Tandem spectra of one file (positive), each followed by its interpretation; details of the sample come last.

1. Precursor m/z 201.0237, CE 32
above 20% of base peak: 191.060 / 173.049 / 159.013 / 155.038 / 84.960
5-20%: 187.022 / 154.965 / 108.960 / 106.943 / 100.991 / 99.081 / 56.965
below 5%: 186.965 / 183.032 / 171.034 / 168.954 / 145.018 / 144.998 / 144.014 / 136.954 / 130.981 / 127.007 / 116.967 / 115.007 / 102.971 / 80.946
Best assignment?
Mass differences fit C2H2O to 159.013. No confident formula. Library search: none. The spectrum may be mixed. tR 7.7 min.

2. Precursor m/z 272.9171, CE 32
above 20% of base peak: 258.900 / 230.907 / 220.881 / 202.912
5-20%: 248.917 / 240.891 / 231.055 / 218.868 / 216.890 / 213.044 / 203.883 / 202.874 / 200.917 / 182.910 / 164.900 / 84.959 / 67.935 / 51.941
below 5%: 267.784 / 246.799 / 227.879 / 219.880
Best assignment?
Likely inorganic or metal-containing ion. tR 7.7 min.

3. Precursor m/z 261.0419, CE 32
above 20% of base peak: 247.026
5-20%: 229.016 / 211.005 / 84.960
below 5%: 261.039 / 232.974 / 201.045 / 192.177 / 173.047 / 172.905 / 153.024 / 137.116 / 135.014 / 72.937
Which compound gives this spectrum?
Formula candidates: C9H10N4NaO2S+, score 0.25. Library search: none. The spectrum may be mixed. tR 7.7 min.

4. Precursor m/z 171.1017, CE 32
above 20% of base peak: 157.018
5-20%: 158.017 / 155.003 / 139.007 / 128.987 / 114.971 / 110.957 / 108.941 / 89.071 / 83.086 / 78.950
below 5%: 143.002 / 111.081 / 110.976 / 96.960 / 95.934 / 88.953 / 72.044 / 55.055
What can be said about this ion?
Ion formula C9H15O3+; adduct and structure open. Another ion of the same compound would help confirm this. Some main peaks are unassigned, so the spectrum may be mixed. The spectrum may be mixed. tR 7.7 min.

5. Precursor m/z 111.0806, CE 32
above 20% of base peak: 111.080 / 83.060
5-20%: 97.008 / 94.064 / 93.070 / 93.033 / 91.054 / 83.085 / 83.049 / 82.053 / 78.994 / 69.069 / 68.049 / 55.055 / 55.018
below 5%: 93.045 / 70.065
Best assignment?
Mass differences fit H2O to 93.070, C2H4 to 83.049. By mass alone: 93.070 C7H9+, 83.085 C6H11+, 83.060 C4H7N2+, 83.049 C5H7O+, 70.065 C4H8N+, 69.069 C5H9+, 68.049 C4H6N+, 55.055 C4H7+, 55.018 C3H3O+. No confident formula. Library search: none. The spectrum may be mixed. tR 7.7 min.

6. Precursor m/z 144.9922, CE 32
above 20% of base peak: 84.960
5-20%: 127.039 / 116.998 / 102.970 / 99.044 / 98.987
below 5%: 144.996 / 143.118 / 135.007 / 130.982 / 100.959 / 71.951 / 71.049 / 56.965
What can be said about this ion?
Likely inorganic or metal-containing ion. The spectrum may be mixed. tR 7.7 min.

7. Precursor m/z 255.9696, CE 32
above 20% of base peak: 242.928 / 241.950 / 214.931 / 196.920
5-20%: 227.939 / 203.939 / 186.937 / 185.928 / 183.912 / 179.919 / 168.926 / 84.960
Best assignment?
Likely inorganic or metal-containing ion. The spectrum may be mixed. tR 7.7 min.

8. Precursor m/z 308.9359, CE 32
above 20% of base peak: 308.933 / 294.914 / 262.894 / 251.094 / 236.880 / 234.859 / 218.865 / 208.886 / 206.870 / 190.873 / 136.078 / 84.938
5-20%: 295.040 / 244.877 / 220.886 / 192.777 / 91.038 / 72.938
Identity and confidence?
Likely inorganic or metal-containing ion. The spectrum may be mixed. tR 7.7 min.

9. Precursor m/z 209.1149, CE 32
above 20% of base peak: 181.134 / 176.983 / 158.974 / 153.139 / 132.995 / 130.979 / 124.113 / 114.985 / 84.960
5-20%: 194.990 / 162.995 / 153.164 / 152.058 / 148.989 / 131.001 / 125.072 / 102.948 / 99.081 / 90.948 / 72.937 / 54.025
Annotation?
By mass alone: 99.081 C6H11O+. No confident formula. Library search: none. The spectrum may be mixed. tR 7.7 min.

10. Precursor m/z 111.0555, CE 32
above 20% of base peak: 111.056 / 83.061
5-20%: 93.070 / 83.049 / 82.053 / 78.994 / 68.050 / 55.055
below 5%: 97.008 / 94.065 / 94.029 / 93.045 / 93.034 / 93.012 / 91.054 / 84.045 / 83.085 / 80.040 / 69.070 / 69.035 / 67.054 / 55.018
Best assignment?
C5H7N2O+; most likely C5H6N2O as [M+H]+. No structure assigned. The spectrum may be mixed. tR 7.7 min.
Possible structures for C5H6N2O [M+H]+ (probability): Imidazole-4-acetaldehyde, O=CCc1c[nH]cn1, p=0.44; none of these, p=0.56
Assigned peaks: m/z 111.056 precursor; m/z 94.029 C5H4NO+ (NH3 lost); m/z 93.045 C5H5N2+ (H2O lost); m/z 84.045 C4H6NO+ (HCN lost); m/z 83.061 C4H7N2+ (CO lost); m/z 69.035 C4H5O+ (CH2N2 lost); m/z 68.050 C4H6N+ (HNCO lost); m/z 55.055 C4H7+ (CN2O lost); m/z 55.018 C3H3O+ (C2H4N2 lost)

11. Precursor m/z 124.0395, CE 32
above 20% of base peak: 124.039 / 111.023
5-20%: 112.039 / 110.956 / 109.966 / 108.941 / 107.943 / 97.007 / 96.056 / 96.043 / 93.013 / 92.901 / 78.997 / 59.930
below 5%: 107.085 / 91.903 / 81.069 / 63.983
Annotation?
Tentative composition C6H6NO2+. The call may need more than this one scan. The spectrum may be mixed. tR 7.7 min.

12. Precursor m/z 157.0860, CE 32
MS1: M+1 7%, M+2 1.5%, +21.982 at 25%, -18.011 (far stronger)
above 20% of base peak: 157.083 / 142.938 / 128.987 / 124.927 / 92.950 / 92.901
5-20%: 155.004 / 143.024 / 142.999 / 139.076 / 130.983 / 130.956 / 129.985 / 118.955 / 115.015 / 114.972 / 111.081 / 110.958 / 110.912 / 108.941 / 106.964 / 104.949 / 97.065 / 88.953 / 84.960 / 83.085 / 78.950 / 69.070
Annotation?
Mass differences fit CH2O2 to 111.081. By mass alone: 139.076 C8H11O2+, 111.081 C7H11O+, 97.065 C6H9O+, 83.085 C6H11+, 69.070 C5H9+. No confident formula. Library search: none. tR 7.7 min.

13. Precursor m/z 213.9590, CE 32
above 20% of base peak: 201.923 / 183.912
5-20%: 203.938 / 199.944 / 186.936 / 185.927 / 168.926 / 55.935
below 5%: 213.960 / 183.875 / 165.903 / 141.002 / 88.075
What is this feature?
Likely inorganic or metal-containing ion. tR 7.7 min.

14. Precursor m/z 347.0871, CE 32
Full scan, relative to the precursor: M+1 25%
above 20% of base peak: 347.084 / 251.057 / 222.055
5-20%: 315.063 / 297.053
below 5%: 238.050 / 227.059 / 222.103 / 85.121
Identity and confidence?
[M+H]+ of C16H14N2O7; a weak lead is COC(=O)c1c(C)nc(CO)c(C(=O)O)c1-c1ccccc1[N+](=O)[O-] or something close to it. tR 7.7 min.
Possible structures for C16H14N2O7 [M+H]+ (probability): COC(=O)c1c(C)nc(CO)c(C(=O)O)c1-c1ccccc1[N+](=O)[O-], p=0.35; COC(=O)c1c(C)nc(CO)c(C(=O)O)c1-c1cccc([N+](=O)[O-])c1 (in silico), p=0.04; none of these, p=0.61
Assigned peaks: m/z 347.084 precursor; m/z 251.057 C15H9NO3+•; m/z 222.055 C14H8NO2+ (C2H7NO5 lost)

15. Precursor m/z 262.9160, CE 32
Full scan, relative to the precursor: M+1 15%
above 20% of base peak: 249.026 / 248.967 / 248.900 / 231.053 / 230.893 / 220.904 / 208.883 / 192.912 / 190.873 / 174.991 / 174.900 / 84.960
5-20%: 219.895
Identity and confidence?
Likely inorganic or metal-containing ion. tR 7.7 min.

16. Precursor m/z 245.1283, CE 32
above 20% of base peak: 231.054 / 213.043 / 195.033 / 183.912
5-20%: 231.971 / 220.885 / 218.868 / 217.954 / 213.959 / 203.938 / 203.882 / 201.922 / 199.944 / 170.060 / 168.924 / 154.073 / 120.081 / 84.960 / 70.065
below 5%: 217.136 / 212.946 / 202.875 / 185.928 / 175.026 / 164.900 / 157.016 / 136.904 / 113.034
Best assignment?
Tentative composition C14H17N2O2+. Some main peaks are unassigned, so the spectrum may be mixed. The spectrum may be mixed. tR 7.7 min.

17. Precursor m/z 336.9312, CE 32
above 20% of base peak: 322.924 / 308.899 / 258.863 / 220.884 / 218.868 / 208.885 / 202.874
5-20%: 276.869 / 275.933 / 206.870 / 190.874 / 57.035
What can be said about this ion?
Likely inorganic or metal-containing ion. The spectrum may be mixed. tR 7.7 min.

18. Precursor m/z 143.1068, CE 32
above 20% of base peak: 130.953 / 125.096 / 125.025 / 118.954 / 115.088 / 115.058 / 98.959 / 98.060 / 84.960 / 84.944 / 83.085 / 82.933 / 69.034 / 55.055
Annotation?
Tentative composition C8H15O2+. A better scan would help confirm this. The spectrum may be mixed. tR 7.7 min.

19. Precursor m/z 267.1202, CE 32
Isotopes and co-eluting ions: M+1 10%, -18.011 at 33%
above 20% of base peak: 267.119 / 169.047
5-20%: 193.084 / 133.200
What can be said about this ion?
Tentative composition C12H20NaO5+. Another ion of the same compound would help confirm this. tR 7.7 min.
Assigned peaks: m/z 267.119 precursor; m/z 193.084 C9H14NaO3+ (C3H6O2 lost); m/z 169.047 C6H10NaO4+ (C6H10O lost)

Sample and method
Species: Homo sapiens
MS platform: Thermo Q Exactive HF-X Orbitrap
Preparation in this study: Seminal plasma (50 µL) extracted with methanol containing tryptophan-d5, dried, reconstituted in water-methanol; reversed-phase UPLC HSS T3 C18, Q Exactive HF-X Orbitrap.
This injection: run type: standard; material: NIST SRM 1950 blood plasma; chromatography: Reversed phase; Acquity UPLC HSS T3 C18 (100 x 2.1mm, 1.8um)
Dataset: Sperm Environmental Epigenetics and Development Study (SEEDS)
